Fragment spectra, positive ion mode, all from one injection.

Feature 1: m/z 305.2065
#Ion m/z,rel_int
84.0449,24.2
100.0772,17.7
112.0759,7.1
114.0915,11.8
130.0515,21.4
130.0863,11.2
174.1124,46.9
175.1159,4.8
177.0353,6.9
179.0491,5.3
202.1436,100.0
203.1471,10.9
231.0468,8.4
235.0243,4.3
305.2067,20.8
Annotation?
Low-mass fragments fit 84.0449 C4H6NO+. Possible markers: 84.0449 (glutamate or glutamine fragment). Formula candidates: C14H29N2O5+ (47% of fragment height). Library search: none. tR 45 s.

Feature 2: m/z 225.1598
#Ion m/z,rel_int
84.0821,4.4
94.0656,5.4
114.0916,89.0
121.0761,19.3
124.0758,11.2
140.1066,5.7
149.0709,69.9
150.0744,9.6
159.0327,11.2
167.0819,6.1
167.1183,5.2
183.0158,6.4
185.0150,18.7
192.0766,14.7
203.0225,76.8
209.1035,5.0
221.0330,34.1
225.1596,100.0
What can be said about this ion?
Ion C12H21N2O2+, likely [M+H]+ of C12H20N2O2; structure open. Some main peaks are unassigned, so the spectrum may be mixed. tR 45 s.

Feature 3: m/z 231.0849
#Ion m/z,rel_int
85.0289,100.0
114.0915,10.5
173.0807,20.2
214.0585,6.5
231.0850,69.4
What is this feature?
Ion C9H12N4NaO2+, likely [M+Na]+ of C9H12N4O2; structure open. This scan alone may not settle the call. (p = 0.82). tR 46 s.
Fragment ions: 85.0289 C4H5O2+; 114.0915 C6H12NO+; 173.0807 C7H10N4Na+ (C2H2O2 lost); 214.0585 C9H9N3NaO2+ (NH3 lost); 231.0850 C9H12N4NaO2+ precursor

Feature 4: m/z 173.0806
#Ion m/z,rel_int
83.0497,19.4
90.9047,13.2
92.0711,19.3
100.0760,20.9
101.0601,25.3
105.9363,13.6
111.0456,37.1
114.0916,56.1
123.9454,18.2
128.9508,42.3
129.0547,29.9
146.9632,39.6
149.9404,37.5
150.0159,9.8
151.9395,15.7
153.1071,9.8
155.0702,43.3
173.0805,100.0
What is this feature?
Tentative composition C8H13O4+. Some main peaks are unassigned, so the spectrum may be mixed. tR 47 s.

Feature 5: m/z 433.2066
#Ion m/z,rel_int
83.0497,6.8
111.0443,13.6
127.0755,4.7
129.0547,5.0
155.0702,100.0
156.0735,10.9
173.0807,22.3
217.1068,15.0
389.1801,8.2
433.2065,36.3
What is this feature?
Tentatively 1,4,7,14,17,20-hexaoxacyclohexacosane-8,13,21,26-tetrone, O=C1CCCCC(=O)OCCOCCOC(=O)CCCCC(=O)OCCOCCO1 (C20H32O10, [M+H]+). (p = 0.67). tR 47 s.
Fragment ions: 83.0497 C5H7O+; 111.0443 C6H7O2+; 127.0755 C7H11O2+; 129.0547 C6H9O3+; 173.0807 C8H13O4+; 217.1068 C10H17O5+; 389.1801 C18H29O9+ (C2H4O lost); 433.2065 C20H33O10+ precursor
Candidates for C20H32O10 [M+H]+, with the chance of each: 1,4,7,14,17,20-hexaoxacyclohexacosane-8,13,21,26-tetrone, O=C1CCCCC(=O)OCCOCCOC(=O)CCCCC(=O)OCCOCCO1 (0.67); something else (0.33)

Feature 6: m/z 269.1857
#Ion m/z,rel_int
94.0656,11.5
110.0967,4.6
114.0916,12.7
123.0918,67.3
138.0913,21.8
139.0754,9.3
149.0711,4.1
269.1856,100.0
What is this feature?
Composition C14H25N2O3+; not identified further. This scan alone may not settle the call. (p = 0.93). tR 47 s.
Fragment ions: 94.0656 C6H8N+; 110.0967 C7H12N+; 114.0916 C6H12NO+; 123.0918 C7H11N2+; 138.0913 C8H12NO+; 139.0754 C8H11O2+; 269.1856 C14H25N2O3+ precursor

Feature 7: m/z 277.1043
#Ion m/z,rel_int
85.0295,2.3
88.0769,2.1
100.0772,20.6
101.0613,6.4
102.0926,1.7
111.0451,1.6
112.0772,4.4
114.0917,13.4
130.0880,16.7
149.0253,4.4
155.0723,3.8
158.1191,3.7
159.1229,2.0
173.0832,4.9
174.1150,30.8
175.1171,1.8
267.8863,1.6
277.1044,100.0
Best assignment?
Low-mass fragments fit 114.0917 C6H12NO+, 111.0451 C6H7O2+. No formula scored well. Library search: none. tR 48 s.

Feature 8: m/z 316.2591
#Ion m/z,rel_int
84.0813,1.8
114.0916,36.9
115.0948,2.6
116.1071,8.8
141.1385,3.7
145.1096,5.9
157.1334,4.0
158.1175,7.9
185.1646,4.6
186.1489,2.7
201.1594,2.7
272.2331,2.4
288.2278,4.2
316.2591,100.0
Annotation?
Mass differences fit C2H4 to 288.2278. Low-mass fragments fit 141.1385 C8H17N2+, 84.0813 C5H10N+. Formula candidates: C16H34N3O3+ (86% of fragment height). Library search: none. tR 48 s.

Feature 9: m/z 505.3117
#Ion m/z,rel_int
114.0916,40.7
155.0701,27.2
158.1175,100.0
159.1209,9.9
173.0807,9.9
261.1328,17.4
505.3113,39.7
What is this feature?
Tentative composition C24H45N2O9+. (p = 0.50). tR 48 s.
Fragment ions: 114.0916 C6H12NO+; 158.1175 C8H16NO2+; 173.0807 C8H13O4+; 261.1328 C12H21O6+; 505.3113 C24H45N2O9+ precursor

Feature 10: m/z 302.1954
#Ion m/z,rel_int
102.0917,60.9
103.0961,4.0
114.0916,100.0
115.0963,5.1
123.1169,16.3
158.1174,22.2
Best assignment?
Ion C15H28NO5+, likely [M+H]+ of C15H27NO5; structure open. This scan alone may not settle the call. (p = 0.71). tR 49 s.
Fragment ions: 102.0917 C5H12NO+; 114.0916 C6H12NO+; 123.1169 C9H15+; 158.1174 C8H16NO2+
Candidates for C15H27NO5 [M+H]+, with the chance of each: CC1(C)CC(OC(=O)CCC(=O)O)CC(C)(C)N1CCO (0.46); CC1(C)CC(O)CC(C)(C)N1CCOC(=O)CCC(=O)O (0.03); CCON1C(C)(C)CC(OC(=O)CCC(=O)O)CC1(C)C (0.03); something else (0.48)

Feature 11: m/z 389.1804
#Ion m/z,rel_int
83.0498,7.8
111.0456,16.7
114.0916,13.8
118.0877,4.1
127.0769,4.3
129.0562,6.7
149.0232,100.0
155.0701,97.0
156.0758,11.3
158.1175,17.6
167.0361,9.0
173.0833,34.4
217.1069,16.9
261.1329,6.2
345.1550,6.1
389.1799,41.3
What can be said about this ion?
Tentative composition C18H29O9+. Another ion of the same compound would help confirm this. (p = 0.87). tR 49 s.
Fragment ions: 83.0498 C5H7O+; 149.0232 C8H5O3+; 217.1069 C10H17O5+; 261.1329 C12H21O6+; 345.1550 C16H25O8+ (C2H4O lost); 389.1799 C18H29O9+ precursor

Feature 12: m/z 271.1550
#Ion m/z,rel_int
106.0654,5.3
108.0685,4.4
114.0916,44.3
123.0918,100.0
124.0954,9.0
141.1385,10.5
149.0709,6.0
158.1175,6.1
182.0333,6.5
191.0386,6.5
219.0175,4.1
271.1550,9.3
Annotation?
Ion C15H19N4O+, likely [M+H]+ of C15H18N4O; structure open. (p = 0.71). tR 50 s.
Fragment ions: 106.0654 C7H8N+; 114.0916 C6H12NO+; 123.0918 C7H11N2+; 149.0709 C8H9N2O+; 271.1550 C15H19N4O+ precursor
Candidates for C15H18N4O [M+H]+, with the chance of each: 1,3-bis(5-amino-2-methylphenyl)urea, Cc1ccc(N)cc1NC(=O)Nc1cc(N)ccc1C (0.36); 1,3-bis(3-amino-4-methylphenyl)urea, Cc1ccc(NC(=O)Nc2ccc(C)c(N)c2)cc1N (0.09); 1,3-bis(3-amino-2-methylphenyl)urea, Cc1c(N)cccc1NC(=O)Nc1cccc(N)c1C (0.04); something else (0.51)

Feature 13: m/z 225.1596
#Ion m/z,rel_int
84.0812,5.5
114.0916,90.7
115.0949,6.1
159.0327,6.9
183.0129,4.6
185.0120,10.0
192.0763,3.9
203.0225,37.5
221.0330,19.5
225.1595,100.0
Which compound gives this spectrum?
Ion C12H21N2O2+, likely [M+H]+ of C12H20N2O2; structure open. This scan alone may not settle the call. (p = 0.77). tR 51 s.
Fragment ions: 84.0812 C5H10N+; 114.0916 C6H12NO+; 225.1595 C12H21N2O2+ precursor

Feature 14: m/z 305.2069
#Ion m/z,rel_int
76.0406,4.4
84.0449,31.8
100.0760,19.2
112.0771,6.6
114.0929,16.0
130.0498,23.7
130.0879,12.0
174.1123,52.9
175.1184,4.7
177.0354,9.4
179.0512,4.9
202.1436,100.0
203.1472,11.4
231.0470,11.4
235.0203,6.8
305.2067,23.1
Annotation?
Formula candidates: C14H29N2O5+ (46% of fragment height). The first would be C14H28N2O5 as [M+H]+. Assuming C14H29N2O5+: assigned ions: 202.1436 C10H20NO3+, 174.1123 C8H16NO3+, 130.0498 C5H8NO3+, 100.0760 C5H10NO+, 84.0449 C4H6NO+. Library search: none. tR 51 s.

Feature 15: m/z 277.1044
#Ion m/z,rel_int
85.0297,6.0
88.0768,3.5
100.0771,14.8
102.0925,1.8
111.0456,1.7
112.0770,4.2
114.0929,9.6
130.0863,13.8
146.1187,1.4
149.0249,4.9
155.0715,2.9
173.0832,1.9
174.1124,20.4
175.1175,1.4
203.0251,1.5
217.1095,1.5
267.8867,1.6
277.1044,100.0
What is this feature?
Tentative composition C10H22KO6+. Another ion of the same compound would help confirm this. tR 53 s.

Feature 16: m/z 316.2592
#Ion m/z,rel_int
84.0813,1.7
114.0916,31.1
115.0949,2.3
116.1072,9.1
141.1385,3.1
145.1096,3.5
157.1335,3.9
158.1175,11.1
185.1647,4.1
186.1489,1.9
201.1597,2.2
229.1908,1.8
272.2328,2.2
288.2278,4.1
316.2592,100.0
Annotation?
Mass differences fit C2H4 to 288.2278. Low-mass fragments fit 141.1385 C8H17N2+, 84.0813 C5H10N+. Formula candidates: C16H34N3O3+ (86% of fragment height). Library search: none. tR 54 s.

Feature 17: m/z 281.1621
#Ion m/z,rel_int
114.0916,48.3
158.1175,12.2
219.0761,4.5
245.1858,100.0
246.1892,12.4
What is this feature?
Mass differences fit HCl to 245.1858. Low-mass fragments fit 114.0916 C6H12NO+. No formula scored well. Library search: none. tR 54 s.

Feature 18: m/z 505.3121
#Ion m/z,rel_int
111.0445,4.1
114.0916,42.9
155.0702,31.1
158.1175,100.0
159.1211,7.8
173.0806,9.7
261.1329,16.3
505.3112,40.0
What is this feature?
Tentative composition C24H45N2O9+. (p = 0.50). tR 54 s.
Fragment ions: 111.0445 C6H7O2+; 114.0916 C6H12NO+; 158.1175 C8H16NO2+; 173.0806 C8H13O4+; 261.1329 C12H21O6+; 505.3112 C24H45N2O9+ precursor

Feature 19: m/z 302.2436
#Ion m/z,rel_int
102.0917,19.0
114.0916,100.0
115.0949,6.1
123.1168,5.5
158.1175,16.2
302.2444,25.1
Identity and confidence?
Formula candidates: C15H32N3O3+ (84% of fragment height). The first would be C15H31N3O3 as [M+H]+. Assuming C15H32N3O3+: peaks explained: 158.1175 C8H16NO2+, 123.1168 C9H15+, 114.0916 C6H12NO+, 102.0917 C5H12NO+. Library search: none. tR 55 s.

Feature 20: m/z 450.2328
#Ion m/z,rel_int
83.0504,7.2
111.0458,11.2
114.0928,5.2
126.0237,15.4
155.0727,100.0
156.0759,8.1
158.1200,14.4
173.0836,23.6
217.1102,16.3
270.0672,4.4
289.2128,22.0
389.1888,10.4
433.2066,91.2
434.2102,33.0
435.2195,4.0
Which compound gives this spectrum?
Tentative composition C20H36NO10+. This scan alone may not settle the call. (p = 0.79). tR 55 s.
Fragment ions: 173.0836 C11H11NO+•; 217.1102 C13H15NO2+•; 433.2066 C20H33O10+ (NH3 lost)

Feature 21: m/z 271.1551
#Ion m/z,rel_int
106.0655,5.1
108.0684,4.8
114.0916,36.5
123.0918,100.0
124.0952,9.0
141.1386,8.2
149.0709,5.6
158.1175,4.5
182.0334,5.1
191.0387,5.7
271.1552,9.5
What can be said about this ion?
Ion C15H19N4O+, likely [M+H]+ of C15H18N4O; structure open. (p = 0.71). tR 56 s.
Fragment ions: 106.0655 C7H8N+; 114.0916 C6H12NO+; 123.0918 C7H11N2+; 149.0709 C8H9N2O+; 271.1552 C15H19N4O+ precursor
Candidates for C15H18N4O [M+H]+, with the chance of each: 1,3-bis(5-amino-2-methylphenyl)urea, Cc1ccc(N)cc1NC(=O)Nc1cc(N)ccc1C (0.36); 1,3-bis(3-amino-4-methylphenyl)urea, Cc1ccc(NC(=O)Nc2ccc(C)c(N)c2)cc1N (0.09); 1,3-bis(3-amino-2-methylphenyl)urea, Cc1c(N)cccc1NC(=O)Nc1cccc(N)c1C (0.04); something else (0.51)

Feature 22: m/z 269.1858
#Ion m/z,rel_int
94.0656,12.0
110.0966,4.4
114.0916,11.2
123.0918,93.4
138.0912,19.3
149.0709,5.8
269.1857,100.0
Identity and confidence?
Composition C14H25N2O3+; not identified further. This scan alone may not settle the call. (p = 0.93). tR 56 s.
Fragment ions: 94.0656 C6H8N+; 110.0966 C7H12N+; 114.0916 C6H12NO+; 123.0918 C7H11N2+; 138.0912 C8H12NO+; 269.1857 C14H25N2O3+ precursor

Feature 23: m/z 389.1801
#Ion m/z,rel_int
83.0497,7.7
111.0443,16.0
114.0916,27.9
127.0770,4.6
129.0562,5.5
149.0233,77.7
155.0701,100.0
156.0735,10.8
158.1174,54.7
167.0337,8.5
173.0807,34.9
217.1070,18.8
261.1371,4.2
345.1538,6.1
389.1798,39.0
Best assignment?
Tentatively 1,4,7,14,17-pentaoxacyclotricosane-8,13,18,23-tetrone, O=C1CCCCC(=O)OCCOC(=O)CCCCC(=O)OCCOCCO1 (C18H28O9, [M+H]+). (p = 0.63). tR 57 s.
Fragment ions: 83.0497 C5H7O+; 111.0443 C6H7O2+; 149.0233 C8H5O3+; 167.0337 C8H7O4+; 173.0807 C8H13O4+; 217.1070 C10H17O5+; 345.1538 C16H25O8+ (C2H4O lost); 389.1798 C18H29O9+ precursor
Candidates for C18H28O9 [M+H]+, with the chance of each: 1,4,7,14,17-pentaoxacyclotricosane-8,13,18,23-tetrone, O=C1CCCCC(=O)OCCOC(=O)CCCCC(=O)OCCOCCO1 (0.63); something else (0.37)

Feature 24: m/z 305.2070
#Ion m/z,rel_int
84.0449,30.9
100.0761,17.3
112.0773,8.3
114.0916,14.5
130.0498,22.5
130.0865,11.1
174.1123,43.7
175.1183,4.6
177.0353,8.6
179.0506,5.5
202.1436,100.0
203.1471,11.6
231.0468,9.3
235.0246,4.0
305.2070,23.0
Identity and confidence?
Formula candidates: C14H29N2O5+ (56% of fragment height). The first would be C14H28N2O5 as [M+H]+. Assuming C14H29N2O5+: peaks explained: 202.1436 C10H20NO3+, 174.1123 C8H16NO3+, 130.0865 C6H12NO2+, 130.0498 C5H8NO3+, 114.0916 C6H12NO+, 100.0761 C5H10NO+, 84.0449 C4H6NO+. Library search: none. tR 58 s.

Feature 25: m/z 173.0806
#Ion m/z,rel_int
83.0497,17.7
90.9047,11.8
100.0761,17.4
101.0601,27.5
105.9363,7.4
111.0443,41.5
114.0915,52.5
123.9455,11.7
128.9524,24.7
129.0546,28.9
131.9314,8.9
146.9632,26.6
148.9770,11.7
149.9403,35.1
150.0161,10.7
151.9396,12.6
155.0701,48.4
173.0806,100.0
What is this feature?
Tentative composition C8H13O4+. tR 59 s.

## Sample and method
Source: Homo sapiens
Instrument: Q Exactive
Preparation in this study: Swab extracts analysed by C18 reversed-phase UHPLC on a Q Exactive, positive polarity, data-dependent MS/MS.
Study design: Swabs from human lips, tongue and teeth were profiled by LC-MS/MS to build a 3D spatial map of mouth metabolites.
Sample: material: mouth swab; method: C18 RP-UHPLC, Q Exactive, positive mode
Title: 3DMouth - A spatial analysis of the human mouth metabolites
Tags: Human, Swab, Mouth, Teeth
Repository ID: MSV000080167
